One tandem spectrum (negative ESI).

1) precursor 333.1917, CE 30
52.0247(18);
59.0139(100) C2H3O2-;
73.0294(24) C3H5O2-;
87.0087(51) C3H3O3-;
273.1350(23) C13H21O6- (C3H8O lost);
286.0652(24);
333.1962(34)
Identity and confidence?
Ion formula C16H29O7-; adduct and structure open. This scan alone may not settle the call. The spectrum may be mixed. Elutes at 9.6 min.

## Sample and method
Source: Caenorhabditis elegans
Acquired on: Thermo Orbitrap ID-X Tribrid
Medium: NGM plates with OP50, 51 mM NaCl
Method: negative mode lipidomics, C18
Genotype: osm-8(dr170) mutant
Material: whole worms (day 1 adults)
Time: day 1 adult
This injection: sample source: C.Elegans tissue
Study: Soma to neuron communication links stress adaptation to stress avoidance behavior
